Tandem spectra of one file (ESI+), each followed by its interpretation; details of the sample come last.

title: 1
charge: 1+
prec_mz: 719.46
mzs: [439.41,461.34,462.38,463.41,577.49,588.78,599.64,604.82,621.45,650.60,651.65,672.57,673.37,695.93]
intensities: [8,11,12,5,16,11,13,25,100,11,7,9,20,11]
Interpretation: Tentatively the lipid PA 36:4 (C39H69O8P, [M+Na]+). This spectrum alone may not be enough to confirm it. RT = 56.9 min CE 35.

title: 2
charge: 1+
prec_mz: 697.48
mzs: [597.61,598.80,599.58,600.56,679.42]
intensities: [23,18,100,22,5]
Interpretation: Best ion formula, uncertain: C39H70O8P+. This spectrum alone may not be enough to confirm it. RT = 57.0 min CE 35.

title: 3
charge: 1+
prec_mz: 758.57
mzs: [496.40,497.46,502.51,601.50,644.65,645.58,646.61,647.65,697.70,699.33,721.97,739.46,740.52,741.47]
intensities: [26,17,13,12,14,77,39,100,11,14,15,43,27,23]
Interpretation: Best ion formula, uncertain: C42H81NO8P+. This spectrum alone may not be enough to confirm it. RT = 48.8 min CE 35.

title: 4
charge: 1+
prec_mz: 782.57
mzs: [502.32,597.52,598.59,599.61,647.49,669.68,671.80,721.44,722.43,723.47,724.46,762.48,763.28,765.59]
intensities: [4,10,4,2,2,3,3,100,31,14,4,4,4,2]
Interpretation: Best ion formula, uncertain: C44H81NO8P+. This spectrum alone may not be enough to confirm it. RT = 49.6 min CE 35.

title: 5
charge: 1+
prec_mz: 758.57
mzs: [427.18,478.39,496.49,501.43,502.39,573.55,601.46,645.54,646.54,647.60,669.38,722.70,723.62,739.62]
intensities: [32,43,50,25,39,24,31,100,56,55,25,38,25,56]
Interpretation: Best ion formula, uncertain: C42H81NO8P+. This spectrum alone may not be enough to confirm it. RT = 47.7 min CE 35.

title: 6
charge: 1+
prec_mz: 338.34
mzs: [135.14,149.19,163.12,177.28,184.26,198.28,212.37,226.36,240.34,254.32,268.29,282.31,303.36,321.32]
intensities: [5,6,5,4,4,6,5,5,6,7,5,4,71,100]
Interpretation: Best ion formula, uncertain: C22H44NO+. This spectrum alone may not be enough to confirm it. RT = 46.7 min CE 35.

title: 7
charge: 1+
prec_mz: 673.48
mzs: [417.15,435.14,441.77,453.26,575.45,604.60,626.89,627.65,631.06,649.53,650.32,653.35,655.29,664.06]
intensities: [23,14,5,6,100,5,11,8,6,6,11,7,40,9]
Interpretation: Best ion formula, uncertain: C37H70O8P+. This spectrum alone may not be enough to confirm it. RT = 57.0 min CE 35.

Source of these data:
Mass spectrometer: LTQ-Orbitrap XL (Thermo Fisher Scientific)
This injection: a blank or control run
Data set: Medicago truncatula shoot metabolite analysis using stable isotopes
